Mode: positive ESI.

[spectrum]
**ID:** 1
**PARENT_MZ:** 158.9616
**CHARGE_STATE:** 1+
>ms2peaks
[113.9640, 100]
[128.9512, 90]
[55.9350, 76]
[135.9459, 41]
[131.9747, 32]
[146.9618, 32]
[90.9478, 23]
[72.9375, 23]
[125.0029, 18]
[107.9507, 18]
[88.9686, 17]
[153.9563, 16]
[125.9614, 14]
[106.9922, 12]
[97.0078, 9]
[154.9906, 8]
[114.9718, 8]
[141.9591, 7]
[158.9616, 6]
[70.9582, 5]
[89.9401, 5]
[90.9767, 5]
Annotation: Likely inorganic or metal-containing ion. Observed at 716 s.

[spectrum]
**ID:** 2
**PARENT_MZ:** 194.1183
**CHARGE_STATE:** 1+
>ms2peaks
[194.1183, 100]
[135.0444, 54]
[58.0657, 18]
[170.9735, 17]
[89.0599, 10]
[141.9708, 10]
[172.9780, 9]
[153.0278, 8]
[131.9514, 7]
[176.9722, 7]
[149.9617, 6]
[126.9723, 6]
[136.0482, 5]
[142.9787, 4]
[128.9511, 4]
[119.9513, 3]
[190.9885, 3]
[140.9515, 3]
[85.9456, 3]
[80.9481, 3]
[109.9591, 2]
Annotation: Tentative composition C11H16NO2+. Observed at 718 s.
Candidates for C11H16NO2 [M]+, with the chance of each: (3-carboxyphenyl)methyl-trimethylazanium, C[N+](C)(C)Cc1cccc(C(=O)O)c1 (28%) | (4-carboxyphenyl)methyl-trimethylazanium, C[N+](C)(C)Cc1ccc(C(=O)O)cc1 (5%) | other (67%)
Fragment ions: 58.0657: C3H8N+ | 135.0444: C8H7O2+ | 194.1183: C11H16NO2+ precursor

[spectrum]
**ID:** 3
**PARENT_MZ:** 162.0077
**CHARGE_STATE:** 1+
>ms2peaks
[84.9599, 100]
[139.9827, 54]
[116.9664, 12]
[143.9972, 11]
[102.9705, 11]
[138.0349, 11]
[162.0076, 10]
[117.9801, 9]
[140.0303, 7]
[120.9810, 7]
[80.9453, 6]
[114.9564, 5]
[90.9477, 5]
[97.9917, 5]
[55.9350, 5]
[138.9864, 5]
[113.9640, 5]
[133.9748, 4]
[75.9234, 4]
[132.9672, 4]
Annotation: Likely inorganic or metal-containing ion. Observed at 720 s.

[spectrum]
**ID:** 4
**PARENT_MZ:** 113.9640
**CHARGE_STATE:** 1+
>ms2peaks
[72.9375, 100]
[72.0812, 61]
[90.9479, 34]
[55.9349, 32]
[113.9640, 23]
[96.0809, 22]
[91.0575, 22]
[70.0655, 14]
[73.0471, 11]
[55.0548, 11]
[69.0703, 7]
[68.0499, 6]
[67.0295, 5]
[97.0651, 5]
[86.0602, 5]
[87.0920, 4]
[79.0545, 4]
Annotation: Reads as iron adduct ion (FeC2H4NO+). This scan alone may not settle the call. Observed at 714 s.

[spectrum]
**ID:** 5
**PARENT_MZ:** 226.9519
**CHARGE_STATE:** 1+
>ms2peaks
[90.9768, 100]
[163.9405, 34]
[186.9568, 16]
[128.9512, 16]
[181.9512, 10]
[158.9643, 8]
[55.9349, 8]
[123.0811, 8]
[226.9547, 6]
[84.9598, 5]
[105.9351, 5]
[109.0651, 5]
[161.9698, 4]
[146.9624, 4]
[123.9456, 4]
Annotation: Likely inorganic or metal-containing ion. Observed at 709 s.

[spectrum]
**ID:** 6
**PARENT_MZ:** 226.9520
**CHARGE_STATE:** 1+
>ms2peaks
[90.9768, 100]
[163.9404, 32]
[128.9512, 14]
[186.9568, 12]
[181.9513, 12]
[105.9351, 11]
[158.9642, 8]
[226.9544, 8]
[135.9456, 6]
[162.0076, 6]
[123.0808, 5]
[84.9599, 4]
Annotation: Likely inorganic or metal-containing ion. Observed at 720 s.

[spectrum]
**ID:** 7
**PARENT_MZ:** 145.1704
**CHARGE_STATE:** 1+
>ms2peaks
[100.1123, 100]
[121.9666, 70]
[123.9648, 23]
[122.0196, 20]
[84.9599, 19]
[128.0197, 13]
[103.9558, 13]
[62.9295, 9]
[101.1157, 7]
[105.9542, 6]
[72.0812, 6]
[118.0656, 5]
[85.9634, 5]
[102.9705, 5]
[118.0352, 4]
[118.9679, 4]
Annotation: C8H21N2+; most likely C8H20N2 as [M+H]+. No structure assigned. Much of the strong signal is not assigned to this ion. Observed at 710 s.

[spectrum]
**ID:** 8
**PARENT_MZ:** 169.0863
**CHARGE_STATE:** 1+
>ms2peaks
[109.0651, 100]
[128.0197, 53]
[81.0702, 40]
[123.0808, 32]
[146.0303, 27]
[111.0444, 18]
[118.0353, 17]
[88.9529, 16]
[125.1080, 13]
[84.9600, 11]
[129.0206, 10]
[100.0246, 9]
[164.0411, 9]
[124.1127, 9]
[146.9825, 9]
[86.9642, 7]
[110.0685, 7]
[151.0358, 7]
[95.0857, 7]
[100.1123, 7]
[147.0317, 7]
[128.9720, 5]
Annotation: C9H13O3+; most likely C9H12O3 as [M+H]+. No structure assigned. Observed at 704 s.
Candidates for C9H12O3 [M+H]+, with the chance of each: 3,5-dimethyl-5-(2-oxopropyl)furan-2-one, CC(=O)CC1(C)C=C(C)C(=O)O1 (15%) | 3-methyl-2-(3-oxobutyl)-2H-furan-5-one, CC(=O)CCC1OC(=O)C=C1C (8%) | CC(=O)CCC1=C(C)COC1=O (in silico) (7%) | CC(=O)CC1OC(=O)C(C)=C1C (in silico) (3%) | other (67%)
Fragment ions: 81.0702: C6H9+ | 95.0857: C7H11+ | 109.0651: C7H9O+ | 111.0444: C6H7O2+ | 123.0808: C8H11O+

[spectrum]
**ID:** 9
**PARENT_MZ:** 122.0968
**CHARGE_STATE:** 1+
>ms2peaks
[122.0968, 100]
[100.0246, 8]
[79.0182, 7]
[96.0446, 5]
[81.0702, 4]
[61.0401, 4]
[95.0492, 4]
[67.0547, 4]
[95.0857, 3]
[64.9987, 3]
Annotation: Composition C8H12N+; not identified further. This scan alone may not settle the call. Observed at 705 s.

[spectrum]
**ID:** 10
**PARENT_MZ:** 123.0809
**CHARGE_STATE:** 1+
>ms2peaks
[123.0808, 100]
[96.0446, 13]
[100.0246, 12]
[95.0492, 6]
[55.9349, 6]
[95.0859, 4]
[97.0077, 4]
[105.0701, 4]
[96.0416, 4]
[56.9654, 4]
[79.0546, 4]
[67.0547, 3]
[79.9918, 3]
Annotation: C8H11O+; most likely C8H10O as [M+H]+. No structure assigned. Observed at 717 s.

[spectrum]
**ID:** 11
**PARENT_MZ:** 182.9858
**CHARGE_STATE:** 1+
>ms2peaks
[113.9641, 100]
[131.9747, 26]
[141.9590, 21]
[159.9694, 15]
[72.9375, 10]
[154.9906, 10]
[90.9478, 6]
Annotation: Likely inorganic or metal-containing ion. Observed at 708 s.

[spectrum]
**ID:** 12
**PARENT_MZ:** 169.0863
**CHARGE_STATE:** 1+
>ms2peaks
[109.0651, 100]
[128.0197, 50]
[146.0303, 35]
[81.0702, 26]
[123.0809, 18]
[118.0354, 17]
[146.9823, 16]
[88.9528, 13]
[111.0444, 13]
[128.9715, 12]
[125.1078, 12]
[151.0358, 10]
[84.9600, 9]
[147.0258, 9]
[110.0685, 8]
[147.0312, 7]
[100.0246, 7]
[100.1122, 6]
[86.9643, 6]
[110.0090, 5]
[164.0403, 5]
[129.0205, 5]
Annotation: C9H13O3+; most likely C9H12O3 as [M+H]+. No structure assigned. Observed at 715 s.
Candidates for C9H12O3 [M+H]+, with the chance of each: 3,5-dimethyl-5-(2-oxopropyl)furan-2-one, CC(=O)CC1(C)C=C(C)C(=O)O1 (15%) | 3-methyl-2-(3-oxobutyl)-2H-furan-5-one, CC(=O)CCC1OC(=O)C=C1C (8%) | CC(=O)CCC1=C(C)COC1=O (in silico) (7%) | CC(=O)CC1OC(=O)C(C)=C1C (in silico) (3%) | other (67%)
Fragment ions: 81.0702: C6H9+ | 109.0651: C7H9O+ | 111.0444: C6H7O2+ | 123.0809: C8H11O+

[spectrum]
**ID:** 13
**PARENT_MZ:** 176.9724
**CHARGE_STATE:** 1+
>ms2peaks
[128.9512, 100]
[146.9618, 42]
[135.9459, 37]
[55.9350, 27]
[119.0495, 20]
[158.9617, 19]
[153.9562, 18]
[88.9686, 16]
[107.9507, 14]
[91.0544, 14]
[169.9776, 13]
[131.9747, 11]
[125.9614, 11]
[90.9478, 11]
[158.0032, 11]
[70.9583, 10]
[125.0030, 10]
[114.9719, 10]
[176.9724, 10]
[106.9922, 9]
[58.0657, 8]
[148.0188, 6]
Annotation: Likely inorganic or metal-containing ion. Observed at 707 s.

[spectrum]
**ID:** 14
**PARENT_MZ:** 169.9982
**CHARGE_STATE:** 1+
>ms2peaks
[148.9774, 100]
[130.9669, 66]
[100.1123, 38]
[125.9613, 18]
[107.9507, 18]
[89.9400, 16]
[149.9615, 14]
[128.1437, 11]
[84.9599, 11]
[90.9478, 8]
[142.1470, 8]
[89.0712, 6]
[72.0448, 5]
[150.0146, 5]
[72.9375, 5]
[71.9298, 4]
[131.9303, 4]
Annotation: Unknown. Observed at 716 s.

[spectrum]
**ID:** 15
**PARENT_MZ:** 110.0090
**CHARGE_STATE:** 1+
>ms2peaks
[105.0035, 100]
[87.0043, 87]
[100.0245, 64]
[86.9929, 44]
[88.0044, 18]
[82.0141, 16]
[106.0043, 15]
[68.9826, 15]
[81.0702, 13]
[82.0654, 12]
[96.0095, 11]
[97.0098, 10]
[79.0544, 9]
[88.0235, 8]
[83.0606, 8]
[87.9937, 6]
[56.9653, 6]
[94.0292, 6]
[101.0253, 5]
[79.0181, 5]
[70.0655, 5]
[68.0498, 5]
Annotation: Reads as magnesium adduct ion (MgC3H4NO2+). Observed at 712 s.

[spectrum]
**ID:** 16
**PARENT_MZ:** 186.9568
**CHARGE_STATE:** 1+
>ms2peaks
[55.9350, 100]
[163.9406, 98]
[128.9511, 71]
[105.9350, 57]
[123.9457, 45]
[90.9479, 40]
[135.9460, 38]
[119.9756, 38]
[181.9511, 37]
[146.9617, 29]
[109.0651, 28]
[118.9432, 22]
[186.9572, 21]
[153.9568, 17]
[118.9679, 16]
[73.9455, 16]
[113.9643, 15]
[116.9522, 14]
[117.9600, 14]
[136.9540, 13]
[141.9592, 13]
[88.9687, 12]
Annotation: Likely inorganic or metal-containing ion. Observed at 713 s.

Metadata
Instrument: Q Exactive
Run type: blank
Dataset: Nicotine Feeding Response Metabolomics
